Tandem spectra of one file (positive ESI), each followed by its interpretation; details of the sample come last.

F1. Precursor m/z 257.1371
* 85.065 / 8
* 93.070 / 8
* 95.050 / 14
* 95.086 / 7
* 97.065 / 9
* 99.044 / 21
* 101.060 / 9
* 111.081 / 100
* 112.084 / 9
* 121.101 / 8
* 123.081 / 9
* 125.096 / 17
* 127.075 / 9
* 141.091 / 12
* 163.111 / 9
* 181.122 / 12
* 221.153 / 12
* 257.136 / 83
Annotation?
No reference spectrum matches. No formula scored well. Small ions: 141.091 C8H13O2+, 127.075 C7H11O2+, 125.096 C8H13O+, 123.081 C8H11O+, 121.101 C9H13+, 111.081 C7H11O+, 101.060 C5H9O2+, 99.044 C5H7O2+, 97.065 C6H9O+, 95.086 C7H11+, 95.050 C6H7O+, 93.070 C7H9+, 85.065 C5H9O+. tR 2.3 min.

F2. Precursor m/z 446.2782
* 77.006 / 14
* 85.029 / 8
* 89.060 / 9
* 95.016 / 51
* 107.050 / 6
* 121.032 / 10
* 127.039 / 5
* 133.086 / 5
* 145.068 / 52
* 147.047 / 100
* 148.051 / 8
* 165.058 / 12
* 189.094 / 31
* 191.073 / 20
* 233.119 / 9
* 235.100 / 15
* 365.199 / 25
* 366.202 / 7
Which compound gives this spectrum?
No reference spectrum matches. No formula scored well. Small ions: 133.086 C6H13O3+, 127.039 C6H7O3+, 107.050 C7H7O+, 89.060 C4H9O2+, 85.029 C4H5O2+. tR 2.3 min.

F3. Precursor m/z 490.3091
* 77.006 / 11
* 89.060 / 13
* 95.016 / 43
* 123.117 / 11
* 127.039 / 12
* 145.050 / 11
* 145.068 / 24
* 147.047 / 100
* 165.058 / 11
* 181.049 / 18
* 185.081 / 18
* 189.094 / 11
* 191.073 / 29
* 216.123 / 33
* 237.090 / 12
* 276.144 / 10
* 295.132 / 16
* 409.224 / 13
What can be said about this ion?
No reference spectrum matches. No formula scored well. Small ions: 145.050 C6H9O4+, 127.039 C6H7O3+, 123.117 C9H15+, 89.060 C4H9O2+. tR 2.4 min.

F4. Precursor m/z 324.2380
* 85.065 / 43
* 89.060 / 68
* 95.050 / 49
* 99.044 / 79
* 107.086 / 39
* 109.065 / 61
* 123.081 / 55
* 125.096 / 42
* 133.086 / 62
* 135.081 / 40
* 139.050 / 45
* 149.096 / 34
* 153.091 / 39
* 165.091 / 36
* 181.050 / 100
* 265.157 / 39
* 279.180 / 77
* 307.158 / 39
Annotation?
Tentative composition C15H34NO6+. The call may need more than this one scan. tR 2.5 min.
Peaks:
279.180 C13H27O6+
165.091 C10H13O2+
153.091 C9H13O2+
149.096 C10H13O+
135.081 C9H11O+
133.086 C6H13O3+
125.096 C8H13O+
123.081 C8H11O+
109.065 C7H9O+
107.086 C8H11+
99.044 C5H7O2+
95.050 C6H7O+
89.060 C4H9O2+
85.065 C5H9O+

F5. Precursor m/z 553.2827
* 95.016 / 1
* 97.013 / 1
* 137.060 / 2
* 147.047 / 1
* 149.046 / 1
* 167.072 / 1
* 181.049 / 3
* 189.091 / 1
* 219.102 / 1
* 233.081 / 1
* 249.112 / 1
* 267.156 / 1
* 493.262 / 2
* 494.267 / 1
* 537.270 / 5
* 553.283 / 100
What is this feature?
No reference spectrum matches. No formula scored well. Losses from the precursor: C2H4O2 to 493.262. Small ions: 149.046 C6H5N4O+. tR 2.5 min.

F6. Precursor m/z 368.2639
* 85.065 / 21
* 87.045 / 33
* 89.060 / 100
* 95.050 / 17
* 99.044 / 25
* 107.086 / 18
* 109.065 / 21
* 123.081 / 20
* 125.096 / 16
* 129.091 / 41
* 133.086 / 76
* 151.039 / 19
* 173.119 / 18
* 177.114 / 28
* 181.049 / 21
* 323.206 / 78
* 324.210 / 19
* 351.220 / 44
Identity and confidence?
Tentative composition C17H38NO7+. The call may need more than this one scan. tR 2.6 min.
Peaks:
323.206 C15H31O7+
177.114 C11H15NO+•
173.119 C12H15N+•
151.039 C8H7O3+
133.086 C6H13O3+
129.091 C7H13O2+
125.096 C8H13O+
123.081 C8H11O+
109.065 C7H9O+
107.086 C8H11+
99.044 C5H7O2+
95.050 C6H7O+
89.060 C4H9O2+
87.045 C4H7O2+
85.065 C5H9O+

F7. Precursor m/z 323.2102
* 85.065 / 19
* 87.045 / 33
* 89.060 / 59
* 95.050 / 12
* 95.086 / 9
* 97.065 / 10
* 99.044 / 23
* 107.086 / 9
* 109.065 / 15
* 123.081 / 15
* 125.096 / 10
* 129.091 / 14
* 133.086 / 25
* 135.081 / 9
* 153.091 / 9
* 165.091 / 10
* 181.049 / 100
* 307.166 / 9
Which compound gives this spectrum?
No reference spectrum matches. No formula scored well. Small ions: 135.081 C9H11O+, 133.086 C6H13O3+, 129.091 C7H13O2+, 125.096 C8H13O+, 123.081 C8H11O+, 109.065 C7H9O+, 107.086 C8H11+, 99.044 C5H7O2+, 97.065 C6H9O+, 95.086 C7H11+, 95.050 C6H7O+, 89.060 C4H9O2+, 87.045 C4H7O2+, 85.065 C5H9O+. Commonly read as 133.086 (polyethylene glycol unit), 89.060 (polyethylene glycol unit), though other structures fit. tR 2.6 min.

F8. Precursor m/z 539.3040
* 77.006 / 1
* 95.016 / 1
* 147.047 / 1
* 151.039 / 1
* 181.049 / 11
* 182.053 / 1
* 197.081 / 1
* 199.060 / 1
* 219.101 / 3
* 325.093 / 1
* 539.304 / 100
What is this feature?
[M+Na]+ of C23H48O12; best candidate, uncertain: COCCOCCOCCOCCOCCOCCOCCOCCOCCOCCOCCO. Likely class: Organooxygen compounds. Another ion of the same compound would help confirm this. tR 2.6 min.
Peaks:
539.304 C23H48NaO12+ precursor
219.101 C13H15O3+
199.060 C9H11O5+
197.081 C10H13O4+
181.049 C9H9O4+
151.039 C8H7O3+

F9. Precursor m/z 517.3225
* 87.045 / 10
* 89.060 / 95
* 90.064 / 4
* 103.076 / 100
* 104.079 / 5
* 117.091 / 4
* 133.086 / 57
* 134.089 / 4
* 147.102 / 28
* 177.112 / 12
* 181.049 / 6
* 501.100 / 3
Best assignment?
[M+H]+ of C23H48O12; best candidate, uncertain: COCCOCCOCCOCCOCCOCCOCCOCCOCCOCCOCCO. Likely class: Organooxygen compounds. tR 2.6 min.
Structure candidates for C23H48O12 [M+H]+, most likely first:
COCCOCCOCCOCCOCCOCCOCCOCCOCCOCCOCCO, p=70%
other, p=30%
Peaks:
181.049 C9H9O4+
177.112 C8H17O4+
147.102 C7H15O3+
133.086 C6H13O3+
117.091 C6H13O2+
103.076 C5H11O2+
89.060 C4H9O2+
87.045 C4H7O2+

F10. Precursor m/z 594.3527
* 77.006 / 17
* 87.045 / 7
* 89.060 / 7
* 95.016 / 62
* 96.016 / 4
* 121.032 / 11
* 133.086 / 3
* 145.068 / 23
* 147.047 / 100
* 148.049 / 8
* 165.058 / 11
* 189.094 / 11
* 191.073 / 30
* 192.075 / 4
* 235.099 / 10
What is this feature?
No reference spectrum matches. No formula scored well. Small ions: 89.060 C4H9O2+, 87.045 C4H7O2+. tR 2.6 min.

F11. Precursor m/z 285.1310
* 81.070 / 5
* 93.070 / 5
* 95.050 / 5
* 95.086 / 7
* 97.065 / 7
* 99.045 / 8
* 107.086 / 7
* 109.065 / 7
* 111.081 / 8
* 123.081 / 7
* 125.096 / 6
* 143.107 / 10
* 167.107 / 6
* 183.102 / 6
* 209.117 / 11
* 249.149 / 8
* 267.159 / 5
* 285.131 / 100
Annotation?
C12H22NaO6+; most likely C12H22O6 as [M+Na]+. No structure assigned. Another ion of the same compound would help confirm this. tR 2.7 min.
Peaks:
285.131 C12H22NaO6+ precursor
209.117 C12H17O3+
183.102 C10H15O3+
167.107 C10H15O2+
143.107 C8H15O2+
125.096 C8H13O+
123.081 C8H11O+
111.081 C7H11O+
109.065 C7H9O+
107.086 C8H11+
99.045 C5H7O2+
97.065 C6H9O+
95.086 C7H11+
95.050 C6H7O+
93.070 C7H9+
81.070 C6H9+

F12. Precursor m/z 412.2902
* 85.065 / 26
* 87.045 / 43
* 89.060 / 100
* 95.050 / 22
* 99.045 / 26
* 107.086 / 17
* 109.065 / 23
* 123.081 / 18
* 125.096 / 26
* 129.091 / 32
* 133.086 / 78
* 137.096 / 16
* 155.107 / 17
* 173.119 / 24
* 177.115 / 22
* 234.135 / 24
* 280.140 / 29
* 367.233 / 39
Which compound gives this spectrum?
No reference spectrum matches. Candidate ion formulas, none certain: C19H42NO8+ (score 0.52, explains 87%). Under C19H42NO8+: fragment formulas: 367.233 C17H35O8+, 155.107 C9H15O2+, 137.096 C9H13O+, 133.086 C6H13O3+, 129.091 C7H13O2+, 125.096 C8H13O+, 123.081 C8H11O+, 109.065 C7H9O+, 107.086 C8H11+, 99.045 C5H7O2+, 95.050 C6H7O+, 89.060 C4H9O2+, 87.045 C4H7O2+, 85.065 C5H9O+. Losses from the precursor: C2H7N to 367.233. tR 2.7 min.

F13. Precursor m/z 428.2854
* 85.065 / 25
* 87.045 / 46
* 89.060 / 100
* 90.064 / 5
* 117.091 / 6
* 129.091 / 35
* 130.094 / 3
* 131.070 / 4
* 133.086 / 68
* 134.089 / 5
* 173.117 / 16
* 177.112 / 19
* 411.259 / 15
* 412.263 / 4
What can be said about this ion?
[M+NH4]+ of C19H38O9; best candidate, uncertain: C=CCOCCOCCOCCOCCOCCOCCOCCOCCO. Likely class: Organooxygen compounds. tR 2.8 min.
Structure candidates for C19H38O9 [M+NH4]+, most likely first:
C=CCOCCOCCOCCOCCOCCOCCOCCOCCO, p=61%
C=C(C)OCCOCCOCCOCCOCCOCCOCCOCCO, p=5%
other, p=34%
Peaks:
411.259 C19H39O9+
177.112 C8H17O4+
173.117 C9H17O3+
133.086 C6H13O3+
129.091 C7H13O2+
117.091 C6H13O2+
89.060 C4H9O2+
87.045 C4H7O2+
85.065 C5H9O+

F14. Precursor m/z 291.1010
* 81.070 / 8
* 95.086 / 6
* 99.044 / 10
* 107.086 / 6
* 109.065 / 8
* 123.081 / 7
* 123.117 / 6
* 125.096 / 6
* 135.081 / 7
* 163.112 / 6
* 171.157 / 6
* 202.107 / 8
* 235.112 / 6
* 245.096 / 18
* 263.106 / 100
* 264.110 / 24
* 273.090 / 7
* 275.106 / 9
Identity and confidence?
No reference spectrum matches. Candidate ion formulas, none certain: C11H19N2O5S+ (score 0.51, explains 84%); C19H15O3+ (score 0.49, explains 76%). If right, neutral C11H18N2O5S, [M+H]+. Under C11H19N2O5S+: main product ions: 273.090 C11H17N2O4S+, 263.106 C10H19N2O4S+, 245.096 C10H17N2O3S+, 235.112 C9H19N2O3S+, 202.107 C9H16NO4+, 135.081 C9H11O+, 125.096 C8H13O+, 123.117 C9H15+, 123.081 C8H11O+, 109.065 C7H9O+, 107.086 C8H11+, 99.044 C5H7O2+, 95.086 C7H11+, 81.070 C6H9+. Losses from the precursor: CO to 263.106, CH2O2 to 245.096. tR 2.8 min.

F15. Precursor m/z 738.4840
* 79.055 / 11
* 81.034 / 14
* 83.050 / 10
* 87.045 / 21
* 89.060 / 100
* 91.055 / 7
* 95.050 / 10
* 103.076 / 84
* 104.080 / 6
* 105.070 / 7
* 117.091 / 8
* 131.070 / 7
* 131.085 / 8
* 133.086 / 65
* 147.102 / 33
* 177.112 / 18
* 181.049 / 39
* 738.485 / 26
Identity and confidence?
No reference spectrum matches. No formula scored well. Small ions: 147.102 C7H15O3+, 133.086 C6H13O3+, 131.085 C10H11+, 131.070 C6H11O3+, 117.091 C6H13O2+, 105.070 C8H9+, 103.076 C5H11O2+, 95.050 C6H7O+, 91.055 C7H7+, 89.060 C4H9O2+, 87.045 C4H7O2+, 83.050 C5H7O+, 81.034 C5H5O+, 79.055 C6H7+. Commonly read as 133.086 (polyethylene glycol unit), 89.060 (polyethylene glycol unit), though other structures fit. tR 2.9 min.

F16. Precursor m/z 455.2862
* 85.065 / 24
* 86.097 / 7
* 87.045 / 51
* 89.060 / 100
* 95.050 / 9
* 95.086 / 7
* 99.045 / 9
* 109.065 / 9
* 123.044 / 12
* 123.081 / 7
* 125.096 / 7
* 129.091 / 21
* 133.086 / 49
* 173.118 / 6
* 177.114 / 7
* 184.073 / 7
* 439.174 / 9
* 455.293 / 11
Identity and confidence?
Tentative composition C21H43O10+. tR 2.9 min.
Peaks:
173.118 C9H17O3+
133.086 C6H13O3+
129.091 C7H13O2+
125.096 C8H13O+
123.081 C8H11O+
123.044 C7H7O2+
109.065 C7H9O+
99.045 C5H7O2+
95.086 C7H11+
95.050 C6H7O+
89.060 C4H9O2+
87.045 C4H7O2+
85.065 C5H9O+

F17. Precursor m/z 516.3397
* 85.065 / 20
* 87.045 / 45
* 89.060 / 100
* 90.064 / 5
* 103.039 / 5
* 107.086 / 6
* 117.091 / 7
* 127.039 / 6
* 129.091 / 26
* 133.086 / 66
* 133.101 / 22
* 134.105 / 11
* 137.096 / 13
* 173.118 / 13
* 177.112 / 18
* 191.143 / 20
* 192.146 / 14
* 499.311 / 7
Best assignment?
[M+NH4]+ of C23H46O11; best candidate, uncertain: C=CCOCCOCCOCCOCCOCCOCCOCCOCCOCCOCCO. Likely class: Organooxygen compounds. tR 3.0 min.
Structure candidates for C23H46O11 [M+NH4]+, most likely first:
C=CCOCCOCCOCCOCCOCCOCCOCCOCCOCCOCCO, p=58%
other, p=42%
Peaks:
499.311 C23H47O11+
191.143 C13H19O+
177.112 C8H17O4+
173.118 C9H17O3+
137.096 C9H13O+
133.101 C10H13+
133.086 C6H13O3+
129.091 C7H13O2+
127.039 C6H7O3+
117.091 C6H13O2+
107.086 C8H11+
103.039 C4H7O3+
89.060 C4H9O2+
87.045 C4H7O2+
85.065 C5H9O+

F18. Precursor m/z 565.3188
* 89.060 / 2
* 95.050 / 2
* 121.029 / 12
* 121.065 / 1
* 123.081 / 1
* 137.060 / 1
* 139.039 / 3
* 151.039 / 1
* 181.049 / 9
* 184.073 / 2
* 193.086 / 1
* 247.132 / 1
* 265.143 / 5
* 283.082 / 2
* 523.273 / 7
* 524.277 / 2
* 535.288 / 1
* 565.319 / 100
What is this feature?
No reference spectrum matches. Candidate ion formulas, none certain: C31H49O7S+ (score 0.17, explains 92%). Losses from the precursor: C3H6 to 523.273. Small ions: 139.039 C7H7O3+, 123.081 C8H11O+, 121.065 C8H9O+, 95.050 C6H7O+, 89.060 C4H9O2+. tR 3.0 min.

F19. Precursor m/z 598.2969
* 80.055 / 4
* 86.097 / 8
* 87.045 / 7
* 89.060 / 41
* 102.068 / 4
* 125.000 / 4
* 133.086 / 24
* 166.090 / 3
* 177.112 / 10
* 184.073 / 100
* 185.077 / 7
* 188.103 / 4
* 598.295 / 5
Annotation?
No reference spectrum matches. Candidate ion formulas, none certain: C28H44N3O11+ (score 0.16, explains 84%). Small ions: 133.086 C6H13O3+, 89.060 C4H9O2+, 87.045 C4H7O2+, 86.097 C5H12N+. Commonly read as 133.086 (polyethylene glycol unit), 89.060 (polyethylene glycol unit), though other structures fit. tR 3.3 min.

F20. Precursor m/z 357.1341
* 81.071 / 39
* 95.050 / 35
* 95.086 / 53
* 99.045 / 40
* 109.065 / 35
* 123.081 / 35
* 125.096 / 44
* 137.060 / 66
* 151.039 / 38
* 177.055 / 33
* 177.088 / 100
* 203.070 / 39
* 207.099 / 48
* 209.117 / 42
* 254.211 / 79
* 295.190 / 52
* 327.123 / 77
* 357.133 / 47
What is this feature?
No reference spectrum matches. No formula scored well. Small ions: 125.096 C8H13O+, 123.081 C8H11O+, 109.065 C7H9O+, 99.045 C5H7O2+, 95.086 C7H11+, 95.050 C6H7O+, 81.071 C6H9+. tR 3.5 min.

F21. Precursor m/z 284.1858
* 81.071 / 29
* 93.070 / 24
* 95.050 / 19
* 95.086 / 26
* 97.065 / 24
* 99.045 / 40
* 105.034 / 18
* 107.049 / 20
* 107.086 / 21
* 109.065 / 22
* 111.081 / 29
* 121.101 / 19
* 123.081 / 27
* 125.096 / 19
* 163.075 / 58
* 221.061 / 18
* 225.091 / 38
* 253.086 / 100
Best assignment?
C15H26NO4+; most likely C15H22O4 as [M+NH4]+. No structure assigned. tR 3.7 min.
Peaks:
125.096 C8H13O+
123.081 C8H11O+
121.101 C9H13+
111.081 C7H11O+
109.065 C7H9O+
107.086 C8H11+
107.049 C7H7O+
105.034 C7H5O+
99.045 C5H7O2+
97.065 C6H9O+
95.086 C7H11+
95.050 C6H7O+
93.070 C7H9+
81.071 C6H9+

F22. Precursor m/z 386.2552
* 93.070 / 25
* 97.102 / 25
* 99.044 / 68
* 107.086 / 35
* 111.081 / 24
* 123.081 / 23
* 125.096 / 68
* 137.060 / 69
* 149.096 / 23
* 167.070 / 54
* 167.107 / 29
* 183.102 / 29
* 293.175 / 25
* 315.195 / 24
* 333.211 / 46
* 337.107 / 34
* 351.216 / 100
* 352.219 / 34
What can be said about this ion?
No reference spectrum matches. Candidate ion formulas, none certain: C20H36NO6+ (score 0.22, explains 81%). Small ions: 149.096 C10H13O+, 125.096 C8H13O+, 123.081 C8H11O+, 111.081 C7H11O+, 107.086 C8H11+, 99.044 C5H7O2+, 97.102 C7H13+, 93.070 C7H9+. tR 3.8 min.

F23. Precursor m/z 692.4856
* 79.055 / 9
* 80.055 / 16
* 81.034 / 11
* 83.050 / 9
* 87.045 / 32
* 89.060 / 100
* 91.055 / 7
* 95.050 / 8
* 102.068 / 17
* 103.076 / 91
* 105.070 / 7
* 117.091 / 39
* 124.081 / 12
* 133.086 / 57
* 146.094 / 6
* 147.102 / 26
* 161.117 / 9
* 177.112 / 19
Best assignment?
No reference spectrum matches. Candidate ion formulas, none certain: C36H71NO9P+ (score 0.68, explains 91%). If right, neutral C36H70NO9P, [M+H]+. Under C36H71NO9P+: main product ions: 161.117 C8H17O3+, 147.102 C7H15O3+, 117.091 C6H13O2+, 105.070 C8H9+, 103.076 C5H11O2+, 95.050 C6H7O+, 91.055 C7H7+, 87.045 C4H7O2+, 83.050 C5H7O+, 81.034 C5H5O+, 79.055 C6H7+. tR 3.8 min.

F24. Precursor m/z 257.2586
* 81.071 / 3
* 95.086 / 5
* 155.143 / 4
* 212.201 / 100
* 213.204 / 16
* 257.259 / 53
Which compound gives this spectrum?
Likely N-[3-(dimethylamino)propyl]decanamide, CCCCCCCCCC(=O)NCCCN(C)C (C15H32N2O, [M+H]+). Likely class: Fatty Acyls. tR 3.8 min.
Structure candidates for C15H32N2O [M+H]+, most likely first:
N-[3-(dimethylamino)propyl]decanamide, CCCCCCCCCC(=O)NCCCN(C)C, p=77%
other, p=23%
Peaks:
257.259 C15H33N2O+ precursor
212.201 C13H26NO+
95.086 C7H11+

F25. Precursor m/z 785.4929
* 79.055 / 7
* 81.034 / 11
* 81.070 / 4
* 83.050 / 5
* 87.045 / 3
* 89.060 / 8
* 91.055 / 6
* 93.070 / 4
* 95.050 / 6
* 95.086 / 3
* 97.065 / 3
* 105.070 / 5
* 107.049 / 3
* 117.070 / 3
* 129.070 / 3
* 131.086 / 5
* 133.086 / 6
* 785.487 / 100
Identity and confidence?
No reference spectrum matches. No formula scored well. Small ions: 133.086 C6H13O3+, 131.086 C10H11+, 129.070 C10H9+, 117.070 C9H9+, 107.049 C7H7O+, 105.070 C8H9+, 97.065 C6H9O+, 95.086 C7H11+, 95.050 C6H7O+, 93.070 C7H9+, 91.055 C7H7+, 89.060 C4H9O2+, 87.045 C4H7O2+, 83.050 C5H7O+, 81.070 C6H9+, 81.034 C5H5O+, 79.055 C6H7+. Commonly read as 133.086 (polyethylene glycol unit), 91.055 (benzyl or tropylium), 89.060 (polyethylene glycol unit), though other structures fit. tR 3.9 min.

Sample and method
Sample origin: Homo sapiens
MS platform: Q Exactive
Preparation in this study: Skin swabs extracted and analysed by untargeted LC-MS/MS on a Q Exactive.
Material: skin swab
Title: MS Person Group 2
Repository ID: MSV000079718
